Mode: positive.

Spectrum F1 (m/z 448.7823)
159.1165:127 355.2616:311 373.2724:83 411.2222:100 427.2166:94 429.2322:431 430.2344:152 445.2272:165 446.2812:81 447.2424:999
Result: By mass alone: 159.1165 C12H15+. tR 5.5 min.

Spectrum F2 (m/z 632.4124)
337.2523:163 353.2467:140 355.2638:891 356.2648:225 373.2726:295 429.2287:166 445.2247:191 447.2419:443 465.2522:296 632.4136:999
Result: Unknown. tR 5.6 min.

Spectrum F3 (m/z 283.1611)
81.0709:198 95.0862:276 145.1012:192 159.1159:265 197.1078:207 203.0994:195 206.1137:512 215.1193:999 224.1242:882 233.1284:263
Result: Not annotated. tR 5.6 min.

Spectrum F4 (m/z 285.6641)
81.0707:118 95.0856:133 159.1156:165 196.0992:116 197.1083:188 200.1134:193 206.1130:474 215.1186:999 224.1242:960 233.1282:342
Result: By mass alone: 81.0707 C6H9+. tR 5.6 min.

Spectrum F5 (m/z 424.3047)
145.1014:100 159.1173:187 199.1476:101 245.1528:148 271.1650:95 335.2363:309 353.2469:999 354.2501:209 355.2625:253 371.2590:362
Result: Tentatively 7-Ketodeoxycholic acid, CC(CCC(=O)O)C1CCC2C3C(=O)CC4CC(O)CCC4(C)C3CC(O)C12C (C24H38O5, [M+NH4]+). tR 5.6 min.
Peaks:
  145.1014 C11H13+
  159.1173 C12H15+
  199.1476 C15H19+
  335.2363 C24H31O+ loss of H11NO4
  353.2469 C24H33O2+ loss of H9NO3
  371.2590 C24H35O3+ loss of 2 H2O + NH3
Structure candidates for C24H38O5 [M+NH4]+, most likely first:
  7-Ketodeoxycholic acid, CC(CCC(=O)O)C1CCC2C3C(=O)CC4CC(O)CCC4(C)C3CC(O)C12C, p=0.63
  other, p=0.37

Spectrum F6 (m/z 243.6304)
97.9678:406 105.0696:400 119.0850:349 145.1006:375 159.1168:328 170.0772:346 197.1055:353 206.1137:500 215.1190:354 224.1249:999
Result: Unknown. tR 5.8 min.

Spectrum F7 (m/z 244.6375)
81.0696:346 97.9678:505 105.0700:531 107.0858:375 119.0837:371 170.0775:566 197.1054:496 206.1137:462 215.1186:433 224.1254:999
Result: No annotation. tR 5.8 min.

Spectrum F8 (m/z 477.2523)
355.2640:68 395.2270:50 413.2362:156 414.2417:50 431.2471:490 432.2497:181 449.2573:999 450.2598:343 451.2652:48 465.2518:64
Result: Mass differences fit CO to 449.2573, CH2O2 to 431.2471, CH2O2 + H2O to 413.2362. tR 5.9 min.

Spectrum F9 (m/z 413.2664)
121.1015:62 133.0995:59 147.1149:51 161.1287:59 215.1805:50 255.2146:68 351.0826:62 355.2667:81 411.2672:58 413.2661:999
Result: Composition C24H38NaO4+; not identified further. This scan alone may not settle the call. tR 6.0 min.

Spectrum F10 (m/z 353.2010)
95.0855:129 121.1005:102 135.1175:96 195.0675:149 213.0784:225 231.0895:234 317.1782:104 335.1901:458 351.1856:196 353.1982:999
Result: Mass differences fit H2O to 335.1901, 2 H2O to 317.1782. By mass alone: 135.1175 C10H15+, 121.1005 C9H13+, 95.0855 C7H11+. tR 6.1 min.

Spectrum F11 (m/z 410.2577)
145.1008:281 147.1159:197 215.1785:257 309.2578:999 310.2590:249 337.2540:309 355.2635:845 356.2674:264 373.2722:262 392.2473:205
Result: Mass differences fit H2O to 392.2473. By mass alone: 147.1159 C11H15+, 145.1008 C11H13+. tR 6.2 min.

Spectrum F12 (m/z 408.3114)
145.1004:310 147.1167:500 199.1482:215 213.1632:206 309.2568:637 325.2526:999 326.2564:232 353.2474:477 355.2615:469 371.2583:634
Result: Likely 12-Ketolithocholic acid, CC(CCC(=O)O)C1CCC2C3CCC4CC(O)CCC4(C)C3CC(=O)C12C or a close isomer (C24H38O4, [M+NH4]+). tR 6.3 min.
Peaks:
  145.1004 C11H13+
  147.1167 C11H15+
  199.1482 C15H19+
  213.1632 C16H21+
  309.2568 C23H33+ loss of CH9NO4
  325.2526 C23H33O+ loss of CH9NO3
  355.2615 C24H35O2+ loss of 2 H2O + NH3
Structure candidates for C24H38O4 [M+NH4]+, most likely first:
  12-Ketolithocholic acid, CC(CCC(=O)O)C1CCC2C3CCC4CC(O)CCC4(C)C3CC(=O)C12C, p=0.40
  7alpha-hydroxy-3-oxo-5beta-cholan-24-oate, CC(CCC(=O)O)C1CCC2C3C(O)CC4CC(=O)CCC4(C)C3CCC12C, p=0.08
  7beta-Hydroxy-12-oxo-5beta-cholan-24-oic Acid, CC(CCC(=O)O)C1CCC2C3C(O)CC4CCCCC4(C)C3CC(=O)C12C, p=0.05
  CC(CCC(=O)O)C1CCC2C3CC(=O)C4CC(O)CCC4(C)C3CCC12C, p=0.03
  other, p=0.44

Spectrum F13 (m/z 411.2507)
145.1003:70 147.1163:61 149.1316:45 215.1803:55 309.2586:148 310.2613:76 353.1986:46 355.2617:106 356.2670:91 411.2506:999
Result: Ion C24H36NaO4+, likely [M+Na]+ of C24H36O4; structure open. tR 6.3 min.
Peaks:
  145.1003 C11H13+
  147.1163 C11H15+
  149.1316 C11H17+
  215.1803 C16H23+
  309.2586 C23H33+
Structure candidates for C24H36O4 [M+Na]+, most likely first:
  3,12-Diketocholanic acid, CC(CCC(=O)O)C1CCC2C3CCC4CC(=O)CCC4(C)C3CC(=O)C12C, p=0.38
  3,7-Diketocholanic acid, CC(CCC(=O)O)C1CCC2C3C(=O)CC4CC(=O)CCC4(C)C3CCC12C, p=0.09
  other, p=0.53

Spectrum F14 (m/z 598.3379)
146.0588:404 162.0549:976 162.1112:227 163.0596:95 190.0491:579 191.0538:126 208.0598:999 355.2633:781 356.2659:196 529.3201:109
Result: Formula candidates: C31H52NO8S+, score 0.09. tR 6.4 min.

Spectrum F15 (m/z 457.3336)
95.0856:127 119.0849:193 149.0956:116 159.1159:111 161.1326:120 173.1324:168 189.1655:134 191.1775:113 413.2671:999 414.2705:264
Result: Best ion formula, uncertain: C29H45O4+. tR 6.4 min.
Peaks:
  95.0856 C7H11+
  119.0849 C9H11+
  149.0956 C10H13O+
  159.1159 C12H15+
  161.1326 C12H17+
  173.1324 C13H17+
  413.2671 C26H37O4+ loss of C3H8

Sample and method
Organism: Mus musculus
Acquired on: maXis
Preparation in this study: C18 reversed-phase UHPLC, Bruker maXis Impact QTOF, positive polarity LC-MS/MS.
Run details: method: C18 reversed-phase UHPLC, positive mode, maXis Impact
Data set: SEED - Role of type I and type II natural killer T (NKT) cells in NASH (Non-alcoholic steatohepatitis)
Keywords: metabolomics, Non-alcoholic steatohepatitis
